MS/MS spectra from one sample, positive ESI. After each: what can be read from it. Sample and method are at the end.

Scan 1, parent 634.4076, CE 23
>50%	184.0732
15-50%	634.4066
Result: Likely formula C32H62NO10P ([M+H-H2O]+, ion C32H61NO9P+). (p = 0.74). tR 282 s.
Fragment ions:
  634.4066: precursor
  184.0732: C5H15NO4P+

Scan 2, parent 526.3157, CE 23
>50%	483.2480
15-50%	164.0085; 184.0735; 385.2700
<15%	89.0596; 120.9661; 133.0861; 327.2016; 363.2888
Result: Best ion formula, uncertain: C24H49NO9P+. A better scan would help confirm this. The spectrum may be mixed. tR 282 s.

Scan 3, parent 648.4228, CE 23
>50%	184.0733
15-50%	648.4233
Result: Best ion formula, uncertain: C33H63NO9P+. (p = 0.53). tR 283 s.
Fragment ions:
  648.4233: precursor
  184.0733: C5H15NO4P+

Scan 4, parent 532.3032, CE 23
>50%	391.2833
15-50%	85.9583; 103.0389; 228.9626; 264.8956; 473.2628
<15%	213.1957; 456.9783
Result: Best ion formula, uncertain: C26H47NO8P+. A better scan would help confirm this. (p = 0.87). tR 283 s.
Fragment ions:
  391.2833: C24H39O4+
  103.0389: C4H7O3+

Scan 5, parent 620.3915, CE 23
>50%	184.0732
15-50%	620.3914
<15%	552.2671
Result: Best ion formula, uncertain: C31H59NO9P+. Likely class: Glycerophospholipids. (p = 0.74). tR 283 s.
Fragment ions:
  620.3914: precursor
  184.0732: C5H15NO4P+

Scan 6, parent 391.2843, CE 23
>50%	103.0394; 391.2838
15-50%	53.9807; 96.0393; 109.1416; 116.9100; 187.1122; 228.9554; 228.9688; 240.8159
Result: Best ion formula, uncertain: C24H39O4+. tR 283 s.

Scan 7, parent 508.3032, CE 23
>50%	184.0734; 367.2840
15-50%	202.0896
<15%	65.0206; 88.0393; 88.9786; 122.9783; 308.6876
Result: Best ion formula, uncertain: C24H47NO8P+. Likely class: Glycerophospholipids. (p = 0.64). tR 284 s.
Fragment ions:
  367.2840: C22H39O4+
  184.0734: C5H15NO4P+
  88.0393: C3H6NO2+

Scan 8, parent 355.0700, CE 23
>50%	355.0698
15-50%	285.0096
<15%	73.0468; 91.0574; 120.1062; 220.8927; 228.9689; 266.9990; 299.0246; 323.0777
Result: Reads as siloxane background ion. (p = 0.95). tR 285 s.

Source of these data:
Source: Homo sapiens
Acquired on: Thermo Orbitrap Exploris 240
This injection: treatment: HCMV infection (TB40/E-GFP); strain: HFF-hTERT fibroblasts; time: 48 hours post infection; material: cultured fibroblast cells; sample source: Primary human fibroblast cells (HFF)
Data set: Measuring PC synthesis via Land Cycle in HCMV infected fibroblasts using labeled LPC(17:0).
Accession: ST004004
